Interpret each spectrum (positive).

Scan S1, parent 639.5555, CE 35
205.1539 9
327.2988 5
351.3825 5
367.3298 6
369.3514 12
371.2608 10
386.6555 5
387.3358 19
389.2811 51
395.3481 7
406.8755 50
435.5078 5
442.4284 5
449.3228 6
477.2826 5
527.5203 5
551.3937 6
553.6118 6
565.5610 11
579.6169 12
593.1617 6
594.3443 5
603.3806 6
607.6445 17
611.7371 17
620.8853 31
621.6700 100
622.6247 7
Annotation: Tentative composition C39H75O6+. A better scan would help confirm this. Much of the strong signal is not assigned to this ion. tR 96.0 min.

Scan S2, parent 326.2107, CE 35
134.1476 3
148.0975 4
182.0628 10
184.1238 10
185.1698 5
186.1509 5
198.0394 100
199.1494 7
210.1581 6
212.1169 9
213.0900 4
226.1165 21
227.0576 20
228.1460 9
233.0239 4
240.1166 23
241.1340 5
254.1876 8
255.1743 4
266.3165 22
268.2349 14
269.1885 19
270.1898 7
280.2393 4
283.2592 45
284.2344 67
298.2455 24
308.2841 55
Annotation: Tentative composition C21H28NO2+. A better scan would help confirm this. Much of the strong signal is not assigned to this ion. tR 96.0 min.

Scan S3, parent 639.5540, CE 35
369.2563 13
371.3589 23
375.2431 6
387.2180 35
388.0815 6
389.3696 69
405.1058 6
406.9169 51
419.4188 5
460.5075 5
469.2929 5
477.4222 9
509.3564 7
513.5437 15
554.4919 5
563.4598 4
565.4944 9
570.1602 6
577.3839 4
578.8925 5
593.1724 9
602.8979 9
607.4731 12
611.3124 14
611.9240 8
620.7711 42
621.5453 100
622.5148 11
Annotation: Tentative composition C39H75O6+. Much of the strong signal is not assigned to this ion. tR 96.1 min.

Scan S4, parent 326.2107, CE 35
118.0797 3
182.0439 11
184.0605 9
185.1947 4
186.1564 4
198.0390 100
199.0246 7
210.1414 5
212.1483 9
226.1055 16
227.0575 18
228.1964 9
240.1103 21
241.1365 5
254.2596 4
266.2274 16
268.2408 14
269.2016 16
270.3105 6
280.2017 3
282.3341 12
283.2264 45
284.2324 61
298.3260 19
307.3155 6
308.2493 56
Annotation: Tentative composition C21H28NO2+. A better scan would help confirm this. Much of the strong signal is not assigned to this ion. tR 96.1 min.

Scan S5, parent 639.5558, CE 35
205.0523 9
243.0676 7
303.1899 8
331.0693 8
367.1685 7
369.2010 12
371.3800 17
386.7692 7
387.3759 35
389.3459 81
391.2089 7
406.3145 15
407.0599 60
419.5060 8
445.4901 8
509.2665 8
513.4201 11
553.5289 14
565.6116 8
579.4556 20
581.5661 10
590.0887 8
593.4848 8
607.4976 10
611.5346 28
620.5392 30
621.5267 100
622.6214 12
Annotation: Tentative composition C39H75O6+. A better scan would help confirm this. Much of the strong signal is not assigned to this ion. tR 96.1 min.

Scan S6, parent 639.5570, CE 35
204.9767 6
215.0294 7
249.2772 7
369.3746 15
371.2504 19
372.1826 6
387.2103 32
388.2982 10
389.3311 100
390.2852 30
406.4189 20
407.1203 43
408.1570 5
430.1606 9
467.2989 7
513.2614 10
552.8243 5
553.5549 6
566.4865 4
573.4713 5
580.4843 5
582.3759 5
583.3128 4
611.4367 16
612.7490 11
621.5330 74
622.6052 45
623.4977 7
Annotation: Tentative composition C39H75O6+. A better scan would help confirm this. Much of the strong signal is not assigned to this ion. tR 96.2 min.

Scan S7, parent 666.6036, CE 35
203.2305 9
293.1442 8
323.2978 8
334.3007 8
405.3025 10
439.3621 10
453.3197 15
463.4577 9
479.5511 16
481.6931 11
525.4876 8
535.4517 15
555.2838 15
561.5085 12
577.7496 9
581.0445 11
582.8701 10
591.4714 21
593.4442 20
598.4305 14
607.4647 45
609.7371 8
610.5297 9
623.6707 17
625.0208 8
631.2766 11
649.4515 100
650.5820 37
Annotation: Tentative composition C41H80NO5+. A better scan would help confirm this. Much of the strong signal is not assigned to this ion. tR 96.2 min.

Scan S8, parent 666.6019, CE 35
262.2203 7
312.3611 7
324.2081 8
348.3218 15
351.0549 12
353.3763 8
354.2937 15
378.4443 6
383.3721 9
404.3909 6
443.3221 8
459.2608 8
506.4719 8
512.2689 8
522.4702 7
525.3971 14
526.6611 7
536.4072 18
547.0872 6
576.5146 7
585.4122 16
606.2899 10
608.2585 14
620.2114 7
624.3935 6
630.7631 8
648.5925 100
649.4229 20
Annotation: A weak lead: Cer 41:2;O4, C41H79NO5, [M+H]+. tR 96.2 min.

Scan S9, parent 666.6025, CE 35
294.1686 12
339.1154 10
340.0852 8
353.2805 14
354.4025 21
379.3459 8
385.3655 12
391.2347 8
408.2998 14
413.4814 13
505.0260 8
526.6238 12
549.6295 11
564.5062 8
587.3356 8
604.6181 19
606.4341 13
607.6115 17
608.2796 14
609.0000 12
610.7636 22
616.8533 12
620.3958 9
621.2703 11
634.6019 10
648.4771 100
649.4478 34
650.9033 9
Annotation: Tentative composition C41H80NO5+. A better scan would help confirm this. Much of the strong signal is not assigned to this ion. tR 96.3 min.

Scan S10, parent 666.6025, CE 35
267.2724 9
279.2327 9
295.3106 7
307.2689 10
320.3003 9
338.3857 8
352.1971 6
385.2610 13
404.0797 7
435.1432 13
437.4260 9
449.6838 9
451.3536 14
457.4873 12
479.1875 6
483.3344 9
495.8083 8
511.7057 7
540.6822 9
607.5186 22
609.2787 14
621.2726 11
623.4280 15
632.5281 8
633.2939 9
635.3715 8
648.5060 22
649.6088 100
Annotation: Tentative composition C41H80NO5+. A better scan would help confirm this. Much of the strong signal is not assigned to this ion. tR 96.3 min.

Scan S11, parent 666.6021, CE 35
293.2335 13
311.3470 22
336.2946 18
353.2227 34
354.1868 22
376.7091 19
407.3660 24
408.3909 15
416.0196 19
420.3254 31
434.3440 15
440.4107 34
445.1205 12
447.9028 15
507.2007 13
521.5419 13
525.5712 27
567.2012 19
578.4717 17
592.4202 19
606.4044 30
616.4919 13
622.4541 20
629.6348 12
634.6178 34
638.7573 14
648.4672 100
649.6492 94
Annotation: Tentative composition C41H80NO5+. A better scan would help confirm this. Much of the strong signal is not assigned to this ion. tR 96.3 min.

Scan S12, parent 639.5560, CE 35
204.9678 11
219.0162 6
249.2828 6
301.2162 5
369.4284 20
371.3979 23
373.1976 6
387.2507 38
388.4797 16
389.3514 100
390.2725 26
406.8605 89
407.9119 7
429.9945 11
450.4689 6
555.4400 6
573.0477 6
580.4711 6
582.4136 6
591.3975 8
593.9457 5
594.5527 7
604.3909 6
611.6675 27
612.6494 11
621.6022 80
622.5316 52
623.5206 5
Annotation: Tentative composition C39H75O6+. A better scan would help confirm this. Much of the strong signal is not assigned to this ion. tR 96.3 min.

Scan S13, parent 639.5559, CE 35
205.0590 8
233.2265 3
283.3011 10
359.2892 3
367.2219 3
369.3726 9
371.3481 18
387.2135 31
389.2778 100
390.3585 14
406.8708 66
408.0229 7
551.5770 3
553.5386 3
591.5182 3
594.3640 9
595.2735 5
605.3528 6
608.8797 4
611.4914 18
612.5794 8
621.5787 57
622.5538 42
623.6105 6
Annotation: Tentative composition C39H75O6+. A better scan would help confirm this. Much of the strong signal is not assigned to this ion. tR 96.4 min.

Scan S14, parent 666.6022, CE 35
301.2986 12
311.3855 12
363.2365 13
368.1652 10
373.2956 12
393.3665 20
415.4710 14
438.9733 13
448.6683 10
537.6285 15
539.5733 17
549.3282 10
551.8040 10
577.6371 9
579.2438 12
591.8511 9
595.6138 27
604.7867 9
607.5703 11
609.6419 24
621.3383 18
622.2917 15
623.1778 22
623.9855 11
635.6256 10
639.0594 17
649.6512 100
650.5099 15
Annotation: Tentative composition C41H80NO5+. A better scan would help confirm this. Much of the strong signal is not assigned to this ion. tR 96.4 min.

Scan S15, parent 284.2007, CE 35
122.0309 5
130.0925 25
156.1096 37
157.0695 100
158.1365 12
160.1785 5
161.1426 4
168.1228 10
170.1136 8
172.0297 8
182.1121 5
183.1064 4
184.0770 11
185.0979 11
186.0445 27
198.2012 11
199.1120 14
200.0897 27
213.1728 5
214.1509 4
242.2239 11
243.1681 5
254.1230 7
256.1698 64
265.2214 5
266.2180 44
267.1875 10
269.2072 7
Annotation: Tentative composition C19H26NO+. Much of the strong signal is not assigned to this ion. tR 96.4 min.

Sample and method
Listed for the study as a whole: Petroselinum crispum, blank sample
MS platform: LTQ-FT (Thermo Fisher Scientific)
Sample metadata: treatment: cultivation shelf grown; cultivar: Paramount; tissue: root; organism: Petroselinum crispum
Project: LC-MS analysis of parsley
Repository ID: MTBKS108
